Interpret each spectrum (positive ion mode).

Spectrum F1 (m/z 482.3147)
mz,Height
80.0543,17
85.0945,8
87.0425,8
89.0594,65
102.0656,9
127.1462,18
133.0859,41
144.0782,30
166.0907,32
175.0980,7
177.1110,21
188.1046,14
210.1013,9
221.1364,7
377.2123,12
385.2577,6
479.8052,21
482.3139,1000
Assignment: Fragments with one fitting formula: 102.0656 C3H8N3O+, 89.0594 C4H9O2+. Elutes at 6.3 min.

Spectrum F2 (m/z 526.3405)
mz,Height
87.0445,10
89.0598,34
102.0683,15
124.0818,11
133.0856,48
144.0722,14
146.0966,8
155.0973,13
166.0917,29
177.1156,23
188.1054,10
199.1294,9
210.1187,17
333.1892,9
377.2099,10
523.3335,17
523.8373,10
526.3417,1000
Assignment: Fragments with one fitting formula: 146.0966 C10H12N+, 89.0598 C4H9O2+, 87.0445 C4H7O2+. Elutes at 6.2 min.

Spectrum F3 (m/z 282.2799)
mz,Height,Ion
83.0847,106,C6H11+ (loss of C12H25NO)
95.0849,73,C7H11+ (loss of C11H25NO)
97.1000,186,C7H13+ (loss of C11H23NO)
100.0746,68,C5H10NO+ (loss of C13H26)
111.0808,69,C7H11O+ (loss of C11H25N)
111.1168,129,C8H15+ (loss of C10H21NO)
114.0906,95,C6H12NO+ (loss of C12H24)
125.0964,63,C8H13O+ (loss of C10H23N)
128.1065,104,C7H14NO+ (loss of C11H22)
135.1174,62,C10H15+ (loss of C8H21NO)
142.1239,76,
149.1333,83,C11H17+ (loss of C7H19NO)
156.1370,64,C9H18NO+ (loss of C9H18)
177.1656,50,
247.2417,206,C18H31+ (loss of H2O + NH3)
248.2449,63,
265.2533,212,C18H33O+ (loss of NH3)
282.2802,1000,C18H36NO+ (precursor)
Assignment: A weak lead: FA 18:1 amide, C18H35NO, [M+H]+. Elutes at 6.4 min.

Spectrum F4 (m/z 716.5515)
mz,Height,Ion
86.1026,82,
89.0588,458,C4H9O2+
90.0630,95,
133.0853,1000,C6H13O3+
177.1168,245,
178.1171,88,
228.8854,75,
230.0266,82,
285.2802,510,C18H37O2+
329.2993,225,
503.3018,124,
546.3864,88,
549.4280,75,
593.4651,91,
699.5256,327,C36H75O12+ (loss of NH3)
700.5294,137,
701.5262,111,
716.5458,791,C36H78NO12+ (precursor)
Assignment: Likely formula C36H74O12 ([M+NH4]+, ion C36H78NO12+). A better scan would help confirm this. Elutes at 6.4 min.
Possible structures for C36H74O12 [M+NH4]+ (probability): CCCCCCCCCCCCCCOCCOCCOCCOCCOCCOCCOCCOCCOCCOCCOCCO 0.36; not listed 0.64

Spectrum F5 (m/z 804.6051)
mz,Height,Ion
89.0605,601,C4H9O2+
111.1161,118,C8H15+
124.0439,103,
133.0624,95,
133.0852,704,C6H13O3+
175.1001,167,C11H13NO+•
177.1123,316,C8H17O4+
223.1544,182,C10H23O5+
265.1590,160,C19H21O+
283.1792,114,C15H25NO4+•
285.2929,133,
309.1885,99,C14H29O7+
329.3117,182,
410.0488,99,
441.2791,110,
787.5862,152,
788.5706,323,C39H82NO14+ (loss of CH4)
804.5994,1000,C40H86NO14+ (precursor)
Assignment: Tentative composition C40H86NO14+. Elutes at 6.3 min.

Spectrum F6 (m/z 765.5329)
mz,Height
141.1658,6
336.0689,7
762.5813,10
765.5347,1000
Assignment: Tentative composition C38H78NaO13+. Another ion of the same compound would help confirm this. Elutes at 6.3 min.

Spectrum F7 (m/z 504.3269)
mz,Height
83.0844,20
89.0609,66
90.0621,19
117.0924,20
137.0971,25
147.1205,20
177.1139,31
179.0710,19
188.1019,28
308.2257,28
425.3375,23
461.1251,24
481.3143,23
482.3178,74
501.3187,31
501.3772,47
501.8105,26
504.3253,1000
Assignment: Fragments with one fitting formula: 137.0971 C9H13O+, 83.0844 C6H11+. Elutes at 6.3 min.

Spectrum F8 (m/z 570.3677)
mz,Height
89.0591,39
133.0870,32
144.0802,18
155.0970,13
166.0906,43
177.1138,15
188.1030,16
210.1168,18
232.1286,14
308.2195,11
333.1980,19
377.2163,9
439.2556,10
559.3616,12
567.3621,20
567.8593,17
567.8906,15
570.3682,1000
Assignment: Fragments with one fitting formula: 144.0802 C10H10N+, 89.0591 C4H9O2+. Elutes at 6.2 min.

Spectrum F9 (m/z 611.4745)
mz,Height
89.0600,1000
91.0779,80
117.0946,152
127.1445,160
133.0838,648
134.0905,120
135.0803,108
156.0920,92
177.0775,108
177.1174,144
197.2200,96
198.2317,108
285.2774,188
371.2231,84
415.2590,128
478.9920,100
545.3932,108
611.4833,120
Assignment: [M+H]+ of C32H66O10; a weak lead is CCCCCCCCCCCCCCOCCOCCOCCOCCOCCOCCOCCOCCOCCO or something close to it. Elutes at 6.4 min.

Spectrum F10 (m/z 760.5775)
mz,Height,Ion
89.0599,528,C4H9O2+
99.1159,141,C7H15+
117.0890,134,
133.0841,634,
149.0796,112,C6H13O4+
177.1125,284,C8H17O4+
178.1167,81,
179.1228,84,
217.1069,103,C10H17O5+
239.1514,103,C13H21NO3+•
285.2837,178,
329.3080,191,C23H39N+•
353.2042,94,
384.9093,84,
398.2449,91,
743.5490,516,C38H79O13+ (loss of NH3)
744.5568,266,
760.5784,1000,C38H82NO13+ (precursor)
Assignment: Tentative composition C38H82NO13+. Elutes at 6.4 min.

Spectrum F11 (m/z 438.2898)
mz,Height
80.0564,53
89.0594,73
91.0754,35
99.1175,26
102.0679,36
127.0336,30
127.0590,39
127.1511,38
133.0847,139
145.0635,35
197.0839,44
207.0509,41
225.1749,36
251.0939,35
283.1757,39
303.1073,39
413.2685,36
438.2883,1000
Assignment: Fragments with one fitting formula: 99.1175 C7H15+, 91.0754 C4H11O2+, 89.0594 C4H9O2+. Elutes at 6.3 min.

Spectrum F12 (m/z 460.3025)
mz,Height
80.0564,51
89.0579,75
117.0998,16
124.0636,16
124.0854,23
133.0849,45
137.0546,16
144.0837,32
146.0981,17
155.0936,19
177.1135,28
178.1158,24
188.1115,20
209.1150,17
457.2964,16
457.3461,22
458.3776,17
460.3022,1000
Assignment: Tentative composition C20H47NO8P+. Elutes at 6.3 min.

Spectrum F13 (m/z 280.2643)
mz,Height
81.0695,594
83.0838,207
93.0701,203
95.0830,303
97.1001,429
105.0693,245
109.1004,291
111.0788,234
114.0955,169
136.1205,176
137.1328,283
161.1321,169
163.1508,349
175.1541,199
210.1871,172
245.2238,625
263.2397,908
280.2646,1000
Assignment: Tentative composition C18H34NO+. Elutes at 5.8 min.

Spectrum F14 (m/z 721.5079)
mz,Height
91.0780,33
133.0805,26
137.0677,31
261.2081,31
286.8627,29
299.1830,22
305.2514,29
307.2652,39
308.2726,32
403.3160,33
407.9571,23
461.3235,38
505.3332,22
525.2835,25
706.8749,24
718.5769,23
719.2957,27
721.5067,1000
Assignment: Tentative composition C36H74NaO12+. Another ion of the same compound would help confirm this. Elutes at 6.4 min.

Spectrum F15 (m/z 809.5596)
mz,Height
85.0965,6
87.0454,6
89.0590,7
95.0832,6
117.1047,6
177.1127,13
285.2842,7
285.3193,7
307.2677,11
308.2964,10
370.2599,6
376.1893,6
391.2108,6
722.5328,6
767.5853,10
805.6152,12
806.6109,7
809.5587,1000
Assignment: Tentative composition C40H82NaO14+. Another ion of the same compound would help confirm this. Elutes at 6.3 min.
